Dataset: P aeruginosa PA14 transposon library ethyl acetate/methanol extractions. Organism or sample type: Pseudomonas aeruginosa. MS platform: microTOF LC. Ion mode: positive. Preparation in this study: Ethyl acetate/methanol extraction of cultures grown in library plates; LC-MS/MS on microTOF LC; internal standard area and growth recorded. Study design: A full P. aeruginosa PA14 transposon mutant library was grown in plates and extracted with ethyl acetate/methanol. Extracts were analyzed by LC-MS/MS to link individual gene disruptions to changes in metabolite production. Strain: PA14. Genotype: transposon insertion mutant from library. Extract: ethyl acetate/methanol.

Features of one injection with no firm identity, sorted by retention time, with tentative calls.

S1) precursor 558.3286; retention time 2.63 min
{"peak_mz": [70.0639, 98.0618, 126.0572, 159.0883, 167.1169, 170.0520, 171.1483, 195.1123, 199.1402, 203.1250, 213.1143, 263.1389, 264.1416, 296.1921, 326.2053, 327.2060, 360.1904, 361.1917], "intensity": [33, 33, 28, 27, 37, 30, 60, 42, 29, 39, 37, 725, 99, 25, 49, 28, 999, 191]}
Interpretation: [M+H]+ of C29H43N5O6; probably CC(C)C(N)C(=O)NC(C(=O)N1CCCC1C(=O)N1CCCC1C(=O)NC(Cc1ccccc1)C(=O)O)C(C)C or a near isomer. Class: Polypeptides.
Structure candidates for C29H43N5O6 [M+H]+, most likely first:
- CC(C)C(N)C(=O)NC(C(=O)N1CCCC1C(=O)N1CCCC1C(=O)NC(Cc1ccccc1)C(=O)O)C(C)C: 0.77
- none of these: 0.23
Fragment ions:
- 171.1483: C9H19N2O+
- 195.1123: C10H15N2O2+
- 263.1389: C14H19N2O3+

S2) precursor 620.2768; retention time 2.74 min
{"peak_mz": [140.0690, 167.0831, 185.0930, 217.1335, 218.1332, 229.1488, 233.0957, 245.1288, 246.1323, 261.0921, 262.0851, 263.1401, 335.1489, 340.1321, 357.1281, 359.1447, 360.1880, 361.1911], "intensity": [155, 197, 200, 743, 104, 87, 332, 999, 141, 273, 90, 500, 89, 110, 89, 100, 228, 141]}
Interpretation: C29H42N5O8S+; most likely C29H41N5O8S as [M+H]+. No structure assigned. Class: Polypeptides. A better scan would help confirm this.
Structure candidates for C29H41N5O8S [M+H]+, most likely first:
- CSCCC(NC(=O)C(N)CCC(=O)O)C(=O)N1CCCC1C(=O)NC(Cc1ccccc1)C(=O)N1CCCC1C(=O)O (in silico): 0.21
- none of these: 0.79
Fragment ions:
- 140.0690: C7H10NO2+
- 185.0930: C8H13N2O3+
- 217.1335: C13H17N2O+
- 229.1488: C10H21N4S+

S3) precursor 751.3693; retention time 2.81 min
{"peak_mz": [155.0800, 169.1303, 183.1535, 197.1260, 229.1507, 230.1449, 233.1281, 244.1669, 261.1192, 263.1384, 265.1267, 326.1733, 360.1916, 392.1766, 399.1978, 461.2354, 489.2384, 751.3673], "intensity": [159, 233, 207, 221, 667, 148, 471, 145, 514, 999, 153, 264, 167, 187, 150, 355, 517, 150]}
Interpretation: Tentatively CC(C)C(NC(=O)C1CCCN1C(=O)C(N)Cc1ccc(O)cc1)C(=O)NC(CCC(=O)O)C(=O)N1CCCC1C(=O)NC(Cc1ccccc1)C(=O)O or a related isomer (C38H50N6O10, [M+H]+). A better scan would help confirm this.
Structure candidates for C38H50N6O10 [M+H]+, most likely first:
- CC(C)C(NC(=O)C1CCCN1C(=O)C(N)Cc1ccc(O)cc1)C(=O)NC(CCC(=O)O)C(=O)N1CCCC1C(=O)NC(Cc1ccccc1)C(=O)O: 0.54
- none of these: 0.46
Fragment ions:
- 155.0800: C7H11N2O2+
- 233.1281: C13H17N2O2+
- 261.1192: C9H17N4O5+
- 263.1384: C14H19N2O3+
- 751.3673: C38H51N6O10+ (precursor)

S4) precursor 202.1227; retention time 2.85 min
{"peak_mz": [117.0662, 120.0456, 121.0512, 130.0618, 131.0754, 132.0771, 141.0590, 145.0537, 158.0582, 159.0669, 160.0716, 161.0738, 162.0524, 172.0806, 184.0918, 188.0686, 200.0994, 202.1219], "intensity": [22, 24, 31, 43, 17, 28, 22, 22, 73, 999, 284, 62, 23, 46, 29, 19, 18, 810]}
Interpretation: [M+H]+ of C13H15NO; best candidate, uncertain: 2-butyl-1H-quinolin-4-one, CCCCc1cc(=O)c2ccccc2[nH]1. A better scan would help confirm this.
Structure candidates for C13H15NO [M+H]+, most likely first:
- 2-butyl-1H-quinolin-4-one, CCCCc1cc(=O)c2ccccc2[nH]1: 0.54
- 2-(2-methylpropyl)-1H-quinolin-4-one, CC(C)Cc1cc(=O)c2ccccc2[nH]1: 0.03
- none of these: 0.43
Fragment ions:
- 158.0582: C10H8NO+
- 202.1219: C13H16NO+ (precursor)

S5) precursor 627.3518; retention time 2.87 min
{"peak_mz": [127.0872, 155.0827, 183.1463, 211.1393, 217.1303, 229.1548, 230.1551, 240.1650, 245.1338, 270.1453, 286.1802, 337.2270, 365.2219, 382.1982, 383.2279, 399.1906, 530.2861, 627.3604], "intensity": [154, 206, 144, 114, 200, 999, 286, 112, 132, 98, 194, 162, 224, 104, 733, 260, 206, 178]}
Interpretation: C32H47N6O7+; most likely C32H46N6O7 as [M+H]+. No structure assigned.
Structure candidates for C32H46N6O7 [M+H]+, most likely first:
- Isoleucine, L-prolyl-phenylalanyl-prolylglycyl-prolyl-, CCC(C)C(NC(=O)C1CCCN1C(=O)CNC(=O)C1CCCN1C(=O)C(Cc1ccccc1)NC(=O)C1CCCN1)C(=O)O: 0.43
- none of these: 0.57
Fragment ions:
- 127.0872: C6H11N2O+
- 155.0827: C7H11N2O2+
- 211.1393: C6H19N4O4+
- 229.1548: C11H21N2O3+
- 230.1551: C15H20NO+
- 240.1650: C7H22N5O4+
- 286.1802: C18H24NO2+
- 337.2270: C22H29N2O+
- 365.2219: C23H29N2O2+
- 530.2861: C28H40N3O7+

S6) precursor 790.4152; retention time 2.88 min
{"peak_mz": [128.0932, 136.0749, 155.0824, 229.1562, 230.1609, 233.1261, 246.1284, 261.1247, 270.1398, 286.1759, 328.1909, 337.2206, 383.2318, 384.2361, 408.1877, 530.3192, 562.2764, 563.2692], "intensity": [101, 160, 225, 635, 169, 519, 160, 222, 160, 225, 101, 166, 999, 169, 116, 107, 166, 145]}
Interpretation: Tentatively CCC(C)C(NC(=O)C1CCCN1C(=O)CNC(=O)C1CCCN1C(=O)C(Cc1ccccc1)NC(=O)C1CCCN1C(=O)C(N)Cc1ccc(O)cc1)C(=O)O or a related isomer (C41H55N7O9, [M+H]+).
Structure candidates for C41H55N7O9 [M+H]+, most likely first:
- CCC(C)C(NC(=O)C1CCCN1C(=O)CNC(=O)C1CCCN1C(=O)C(Cc1ccccc1)NC(=O)C1CCCN1C(=O)C(N)Cc1ccc(O)cc1)C(=O)O: 0.70
- none of these: 0.30
Fragment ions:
- 136.0749: C8H10NO+
- 155.0824: C7H11N2O2+
- 270.1398: C7H20N5O6+

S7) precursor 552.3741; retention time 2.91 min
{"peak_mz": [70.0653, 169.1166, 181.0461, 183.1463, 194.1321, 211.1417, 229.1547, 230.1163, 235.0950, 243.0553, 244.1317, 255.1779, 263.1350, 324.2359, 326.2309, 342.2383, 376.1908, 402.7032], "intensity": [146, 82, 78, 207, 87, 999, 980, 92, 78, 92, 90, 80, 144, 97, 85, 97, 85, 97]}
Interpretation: Tentative composition C28H50N5O6+.
Structure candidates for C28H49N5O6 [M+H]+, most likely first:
- CCC(C)C(N)C(=O)N1CCCC1C(=O)NC(C(=O)N1CCCC1C(=O)NC(C(=O)O)C(C)CC)C(C)CC (in silico): 0.12
- none of these: 0.88
Fragment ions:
- 70.0653: C4H8N+
- 181.0461: C4H9N2O6+
- 229.1547: C11H21N2O3+
- 230.1163: C14H16NO2+
- 244.1317: C15H18NO2+
- 255.1779: C12H23N4O2+
- 263.1350: C9H19N4O5+

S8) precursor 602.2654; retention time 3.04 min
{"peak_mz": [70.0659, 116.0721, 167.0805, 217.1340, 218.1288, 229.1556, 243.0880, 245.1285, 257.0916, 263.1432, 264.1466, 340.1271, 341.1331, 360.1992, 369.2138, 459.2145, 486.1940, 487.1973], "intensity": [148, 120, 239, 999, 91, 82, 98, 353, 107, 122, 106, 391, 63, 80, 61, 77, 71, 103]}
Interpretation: C29H40N5O7S+; most likely C29H39N5O7S as [M+H]+. No structure assigned. A better scan would help confirm this.
Structure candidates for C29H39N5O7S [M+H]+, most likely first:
- CSCCC(NC(=O)C1CCC(=O)N1)C(=O)N1CCCC1C(=O)NC(Cc1ccccc1)C(=O)N1CCCC1C(=O)O (in silico): 0.16
- none of these: 0.84
Fragment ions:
- 70.0659: C4H8N+
- 116.0721: C5H10NO2+
- 167.0805: C8H11N2O2+
- 218.1288: C12H16N3O+

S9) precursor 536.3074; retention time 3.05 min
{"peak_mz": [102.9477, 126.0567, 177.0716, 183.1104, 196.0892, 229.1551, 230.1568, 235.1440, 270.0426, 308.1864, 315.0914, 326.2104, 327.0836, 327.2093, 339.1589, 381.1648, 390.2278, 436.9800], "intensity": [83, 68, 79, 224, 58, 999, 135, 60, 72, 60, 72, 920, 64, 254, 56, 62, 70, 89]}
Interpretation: C26H42N5O7+; most likely C26H41N5O7 as [M+H]+. No structure assigned. A better scan would help confirm this.
Structure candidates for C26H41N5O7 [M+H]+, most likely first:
- CCC(C)C(NC(=O)C1CCCN1C(=O)C1CCCN1C(=O)C(NC(=O)C1CCC(=O)N1)C(C)C)C(=O)O (in silico): 0.08
- CC(C)CC(NC(=O)C1CCCN1C(=O)C1CCCN1C(=O)C(NC(=O)C1CCC(=O)N1)C(C)C)C(=O)O (in silico): 0.05
- none of these: 0.87
Fragment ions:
- 229.1551: C11H21N2O3+
- 235.1440: C13H19N2O2+
- 308.1864: C17H26NO4+
- 315.0914: C11H15N4O7+
- 326.2104: C21H28NO2+

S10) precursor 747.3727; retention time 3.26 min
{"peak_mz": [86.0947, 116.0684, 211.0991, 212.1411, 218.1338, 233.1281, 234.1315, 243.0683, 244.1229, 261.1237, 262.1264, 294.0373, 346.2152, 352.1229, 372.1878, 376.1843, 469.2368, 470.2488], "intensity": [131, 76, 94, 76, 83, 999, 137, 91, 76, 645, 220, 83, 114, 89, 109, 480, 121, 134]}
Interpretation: C39H51N6O9+; most likely C39H50N6O9 as [M+H]+. No structure assigned. A better scan would help confirm this.
Fragment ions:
- 86.0947: C5H12N+
- 233.1281: C13H17N2O2+
- 244.1229: C5H18N5O6+
- 352.1229: C14H18N5O6+

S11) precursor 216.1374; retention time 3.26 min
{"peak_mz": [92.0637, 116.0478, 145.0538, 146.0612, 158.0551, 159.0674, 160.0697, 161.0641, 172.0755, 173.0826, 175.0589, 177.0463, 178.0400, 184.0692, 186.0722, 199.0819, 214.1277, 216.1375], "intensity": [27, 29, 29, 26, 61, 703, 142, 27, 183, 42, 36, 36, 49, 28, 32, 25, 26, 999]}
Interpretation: Tentatively 4-pentyl-1H-quinolin-2-one, CCCCCc1cc(=O)[nH]c2ccccc12 or a related isomer (C14H17NO, [M+H]+). Class: Quinolines and derivatives. A better scan would help confirm this.
Fragment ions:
- 116.0478: C8H6N+
- 172.0755: C11H10NO+
- 216.1375: C14H18NO+ (precursor)

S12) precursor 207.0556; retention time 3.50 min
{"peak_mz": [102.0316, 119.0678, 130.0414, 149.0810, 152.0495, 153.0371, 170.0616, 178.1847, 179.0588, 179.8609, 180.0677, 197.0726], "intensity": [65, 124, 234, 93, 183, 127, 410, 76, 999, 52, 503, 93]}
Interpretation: Composition C13H7N2O+; not identified further.

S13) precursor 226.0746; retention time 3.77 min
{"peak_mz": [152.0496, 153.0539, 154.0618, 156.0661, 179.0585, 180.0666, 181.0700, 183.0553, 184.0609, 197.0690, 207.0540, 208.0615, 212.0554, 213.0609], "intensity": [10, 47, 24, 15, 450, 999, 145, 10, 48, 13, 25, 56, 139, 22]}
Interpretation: Likely calcium adduct ion: CaC6H18O6+. A better scan would help confirm this.

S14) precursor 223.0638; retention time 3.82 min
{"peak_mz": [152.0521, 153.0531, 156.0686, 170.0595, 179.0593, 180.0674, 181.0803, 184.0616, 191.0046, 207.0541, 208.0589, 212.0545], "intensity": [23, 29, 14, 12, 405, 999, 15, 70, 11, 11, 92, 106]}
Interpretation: Likely calcium adduct ion: CaC10H15O3+.

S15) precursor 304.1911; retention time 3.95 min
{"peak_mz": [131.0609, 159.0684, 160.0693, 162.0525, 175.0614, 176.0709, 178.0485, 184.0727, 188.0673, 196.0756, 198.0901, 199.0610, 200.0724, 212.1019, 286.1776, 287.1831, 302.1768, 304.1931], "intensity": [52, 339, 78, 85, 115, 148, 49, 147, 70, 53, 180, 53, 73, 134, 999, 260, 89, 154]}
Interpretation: Tentative composition C18H26NO3+. A better scan would help confirm this.
Fragment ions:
- 162.0525: C9H8NO2+
- 176.0709: C10H10NO2+
- 178.0485: C9H8NO3+
- 286.1776: C18H24NO2+
- 304.1931: C18H26NO3+ (precursor)

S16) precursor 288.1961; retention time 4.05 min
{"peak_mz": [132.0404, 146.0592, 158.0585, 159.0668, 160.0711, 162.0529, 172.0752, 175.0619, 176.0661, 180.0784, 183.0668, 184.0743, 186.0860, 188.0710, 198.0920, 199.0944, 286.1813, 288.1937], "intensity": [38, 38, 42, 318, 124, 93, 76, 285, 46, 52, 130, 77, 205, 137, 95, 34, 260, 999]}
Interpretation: Composition C18H26NO2+; not identified further.

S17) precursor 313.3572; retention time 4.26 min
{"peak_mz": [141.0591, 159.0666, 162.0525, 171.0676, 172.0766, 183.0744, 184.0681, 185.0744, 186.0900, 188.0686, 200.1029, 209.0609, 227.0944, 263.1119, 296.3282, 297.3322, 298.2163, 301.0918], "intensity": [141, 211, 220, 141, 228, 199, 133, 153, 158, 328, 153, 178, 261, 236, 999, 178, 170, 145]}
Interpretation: Tentative composition C20H45N2+. Some main peaks are unassigned, so the spectrum may be mixed.

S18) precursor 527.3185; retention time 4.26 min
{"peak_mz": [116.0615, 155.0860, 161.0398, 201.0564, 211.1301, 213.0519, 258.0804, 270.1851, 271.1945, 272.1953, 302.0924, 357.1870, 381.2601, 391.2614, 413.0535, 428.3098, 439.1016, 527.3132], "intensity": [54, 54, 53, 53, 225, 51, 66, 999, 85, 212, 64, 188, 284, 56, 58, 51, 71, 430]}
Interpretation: Tentative composition C26H48NaO9+.

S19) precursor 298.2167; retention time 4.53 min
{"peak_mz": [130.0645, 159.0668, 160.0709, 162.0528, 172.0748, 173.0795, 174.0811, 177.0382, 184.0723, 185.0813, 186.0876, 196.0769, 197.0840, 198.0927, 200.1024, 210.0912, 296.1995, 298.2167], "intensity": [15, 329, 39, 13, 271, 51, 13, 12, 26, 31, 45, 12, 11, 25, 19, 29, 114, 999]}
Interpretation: Tentatively CCCCCCCCC=CCc1cc(=O)c2ccccc2[nH]1 or a related isomer (C20H27NO, [M+H]+). Class: Quinolines and derivatives.
Structure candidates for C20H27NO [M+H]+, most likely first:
- CCCCCCCCC=CCc1cc(=O)c2ccccc2[nH]1: 0.51
- 2-[(E)-dec-1-enyl]-1-methylquinolin-4-one, CCCCCCCCC=Cc1cc(=O)c2ccccc2n1C: 0.06
- 2-octyl-1-prop-1-enylquinolin-4-one, CC=Cn1c(CCCCCCCC)cc(=O)c2ccccc21: 0.04
- none of these: 0.39
Fragment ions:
- 130.0645: C9H8N+
- 172.0748: C11H10NO+
- 198.0927: C13H12NO+
- 298.2167: C20H28NO+ (precursor)

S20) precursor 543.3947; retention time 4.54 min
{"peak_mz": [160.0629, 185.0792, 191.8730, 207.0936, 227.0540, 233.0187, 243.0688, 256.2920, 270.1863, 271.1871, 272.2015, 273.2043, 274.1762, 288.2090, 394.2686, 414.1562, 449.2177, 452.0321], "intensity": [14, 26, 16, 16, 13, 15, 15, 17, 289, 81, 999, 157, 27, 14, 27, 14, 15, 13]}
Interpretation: Tentative composition C36H51N2O2+.
Fragment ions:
- 270.1863: C18H24NO+
- 272.2015: C18H26NO+

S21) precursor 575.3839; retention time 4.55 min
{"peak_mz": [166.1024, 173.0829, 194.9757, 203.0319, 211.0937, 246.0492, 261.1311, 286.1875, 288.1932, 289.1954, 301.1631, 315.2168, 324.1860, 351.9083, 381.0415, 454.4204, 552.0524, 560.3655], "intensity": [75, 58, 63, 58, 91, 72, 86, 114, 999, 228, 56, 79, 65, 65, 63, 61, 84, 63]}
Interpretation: Tentative composition C36H51N2O4+. Another ion of the same compound would help confirm this.
Fragment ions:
- 203.0319: C11H7O4+
- 211.0937: C11H15O4+
- 288.1932: C18H26NO2+

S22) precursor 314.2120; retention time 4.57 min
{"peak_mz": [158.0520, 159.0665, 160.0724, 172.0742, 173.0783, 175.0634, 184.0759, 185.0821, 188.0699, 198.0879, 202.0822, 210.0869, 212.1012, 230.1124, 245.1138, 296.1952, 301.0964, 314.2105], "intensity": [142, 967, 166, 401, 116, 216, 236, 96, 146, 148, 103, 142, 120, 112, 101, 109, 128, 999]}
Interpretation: Tentative composition C20H28NO2+. A better scan would help confirm this.
Structure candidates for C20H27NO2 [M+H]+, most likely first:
- 1-hydroxy-2-[(Z)-undec-4-enyl]quinolin-4-one, CCCCCCC=CCCCc1cc(=O)c2ccccc2n1O: 0.08
- 1-methoxy-3-methyl-2-[(E)-non-2-enyl]quinolin-4-one, CCCCCCC=CCc1c(C)c(=O)c2ccccc2n1OC: 0.03
- 2-((Z)-undec-4'-enyl)-4-hydroxyquinoline N-oxide, CCCCCCC=CCCCc1cc(O)c2ccccc2[n+]1[O-]: 0.03
- 3-ethyl-2-[(E)-1-hydroxynon-2-enyl]-1H-quinolin-4-one, CCCCCCC=CC(O)c1[nH]c2ccccc2c(=O)c1CC: 0.03
- none of these: 0.83
Fragment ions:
- 172.0742: C11H10NO+
- 184.0759: C12H10NO+
- 188.0699: C11H10NO2+
- 314.2105: C20H28NO2+ (precursor)

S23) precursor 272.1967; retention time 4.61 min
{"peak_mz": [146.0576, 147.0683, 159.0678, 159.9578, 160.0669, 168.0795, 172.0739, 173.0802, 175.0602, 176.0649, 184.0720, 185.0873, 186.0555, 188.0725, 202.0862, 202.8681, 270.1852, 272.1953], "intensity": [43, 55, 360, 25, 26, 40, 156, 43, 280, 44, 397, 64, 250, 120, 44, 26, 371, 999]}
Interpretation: Likely magnesium adduct ion: MgC13H27N3Na+.

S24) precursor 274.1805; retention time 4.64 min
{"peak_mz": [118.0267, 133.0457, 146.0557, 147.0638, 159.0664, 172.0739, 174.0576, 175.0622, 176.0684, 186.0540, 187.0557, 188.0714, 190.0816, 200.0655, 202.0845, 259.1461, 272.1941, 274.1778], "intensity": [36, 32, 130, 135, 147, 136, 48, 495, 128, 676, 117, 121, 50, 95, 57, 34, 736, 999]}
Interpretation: Tentative composition C17H24NO2+. A better scan would help confirm this.

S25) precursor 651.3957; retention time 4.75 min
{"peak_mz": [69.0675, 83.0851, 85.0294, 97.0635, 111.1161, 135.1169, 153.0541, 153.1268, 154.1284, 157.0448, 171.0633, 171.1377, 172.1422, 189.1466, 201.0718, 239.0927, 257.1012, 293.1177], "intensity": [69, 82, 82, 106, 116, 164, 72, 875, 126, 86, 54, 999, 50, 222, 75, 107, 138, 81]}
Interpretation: Tentatively Rha-Rha-C10-C10, CCCCCCCC(CC(=O)O)OC(=O)CC(CCCCCCC)OC1OC(C)C(O)C(O)C1OC1OC(C)C(O)C(O)C1O or a related isomer (C32H58O13, [M+H]+). Class: Fatty Acyls.
Structure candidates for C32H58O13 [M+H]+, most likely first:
- Rha-Rha-C10-C10, CCCCCCCC(CC(=O)O)OC(=O)CC(CCCCCCC)OC1OC(C)C(O)C(O)C1OC1OC(C)C(O)C(O)C1O: 0.60
- CCCCCCCC(CC(=O)O)OC(=O)CC(CCCCCCC)OC1OC(C)C(O)C(OC2OC(C)C(O)C(O)C2O)C1O: 0.12
- none of these: 0.28
Fragment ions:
- 83.0851: C6H11+
- 85.0294: C4H5O2+
- 97.0635: C6H9O+
- 111.1161: C8H15+
- 135.1169: C10H15+
- 153.0541: C8H9O3+
- 153.1268: C10H17O+
- 171.0633: C8H11O4+
- 171.1377: C10H19O2+
- 189.1466: C10H21O3+
- 239.0927: C12H15O5+
- 257.1012: C12H17O6+
- 293.1177: C19H17O3+
